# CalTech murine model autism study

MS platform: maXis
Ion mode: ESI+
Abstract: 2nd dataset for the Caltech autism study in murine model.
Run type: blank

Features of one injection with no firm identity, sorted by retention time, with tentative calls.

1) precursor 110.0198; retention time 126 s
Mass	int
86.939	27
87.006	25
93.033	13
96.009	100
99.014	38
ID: Likely magnesium adduct ion: MgC2H7O2Na+. This scan alone may not settle the call. (p = 0.80)

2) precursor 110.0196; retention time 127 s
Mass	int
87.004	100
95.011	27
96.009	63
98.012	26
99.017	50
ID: Likely magnesium adduct ion: MgC2H7O2Na+. (p = 0.81)

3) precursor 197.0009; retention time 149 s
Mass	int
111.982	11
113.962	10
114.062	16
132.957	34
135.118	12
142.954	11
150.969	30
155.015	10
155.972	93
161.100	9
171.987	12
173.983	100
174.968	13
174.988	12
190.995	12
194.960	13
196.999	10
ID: Likely inorganic or metal-containing ion. (p = 0.80)

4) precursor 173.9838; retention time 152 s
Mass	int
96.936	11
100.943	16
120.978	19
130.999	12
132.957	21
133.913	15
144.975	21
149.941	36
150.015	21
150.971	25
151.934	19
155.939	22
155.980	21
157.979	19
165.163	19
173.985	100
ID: Tentative composition C3H3ClFN3NaO+. This scan alone may not settle the call.

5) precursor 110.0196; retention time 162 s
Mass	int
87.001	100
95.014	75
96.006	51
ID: Likely magnesium adduct ion: MgC2H7O2Na+. This scan alone may not settle the call. (p = 0.80)

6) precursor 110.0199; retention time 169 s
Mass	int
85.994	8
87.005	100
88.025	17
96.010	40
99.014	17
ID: Likely magnesium adduct ion: MgC2H7O2Na+. This scan alone may not settle the call. (p = 0.79)

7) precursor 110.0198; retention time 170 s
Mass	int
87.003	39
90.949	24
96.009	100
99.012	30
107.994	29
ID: Likely magnesium adduct ion: MgC2H7O2Na+. This scan alone may not settle the call. (p = 0.77)

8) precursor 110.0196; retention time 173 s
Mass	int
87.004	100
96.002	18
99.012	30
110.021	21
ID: Likely magnesium adduct ion: MgC2H7O2Na+. This scan alone may not settle the call. (p = 0.80)

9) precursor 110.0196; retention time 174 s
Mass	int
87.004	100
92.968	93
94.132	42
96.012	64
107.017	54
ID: Likely magnesium adduct ion: MgC2H4N3O+. This scan alone may not settle the call. (p = 0.90)

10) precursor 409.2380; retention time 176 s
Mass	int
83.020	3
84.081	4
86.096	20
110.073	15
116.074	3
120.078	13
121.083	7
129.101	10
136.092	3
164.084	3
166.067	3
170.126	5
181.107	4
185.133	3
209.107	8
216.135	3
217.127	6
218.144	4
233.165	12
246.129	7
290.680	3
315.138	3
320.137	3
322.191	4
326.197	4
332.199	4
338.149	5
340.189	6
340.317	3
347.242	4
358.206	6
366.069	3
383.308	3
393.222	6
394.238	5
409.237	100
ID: Formula: undetermined. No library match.

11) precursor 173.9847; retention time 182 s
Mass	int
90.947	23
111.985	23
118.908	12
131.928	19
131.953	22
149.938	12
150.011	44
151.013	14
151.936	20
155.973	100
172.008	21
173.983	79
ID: Tentative composition C5H4NO4S+. This scan alone may not settle the call.

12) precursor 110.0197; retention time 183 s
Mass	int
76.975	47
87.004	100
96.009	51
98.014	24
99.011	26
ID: Likely magnesium adduct ion: MgC2H4N3O+. This scan alone may not settle the call. (p = 0.90)

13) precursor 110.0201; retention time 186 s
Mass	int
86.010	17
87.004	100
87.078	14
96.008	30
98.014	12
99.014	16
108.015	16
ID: Likely magnesium adduct ion: MgC2H7O2Na+. This scan alone may not settle the call. (p = 0.78)

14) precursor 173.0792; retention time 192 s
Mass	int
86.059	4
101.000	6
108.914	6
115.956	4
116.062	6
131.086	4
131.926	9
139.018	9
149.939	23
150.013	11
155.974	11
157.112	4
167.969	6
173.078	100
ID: Formula: undetermined. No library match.

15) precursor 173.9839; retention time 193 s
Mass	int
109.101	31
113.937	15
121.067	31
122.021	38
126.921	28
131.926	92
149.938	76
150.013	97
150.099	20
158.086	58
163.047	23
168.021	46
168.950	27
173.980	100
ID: Tentative composition C5H4NO4S+. This scan alone may not settle the call.

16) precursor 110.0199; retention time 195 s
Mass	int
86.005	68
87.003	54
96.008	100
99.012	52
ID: Likely magnesium adduct ion: MgC2H7O2Na+. This scan alone may not settle the call. (p = 0.80)
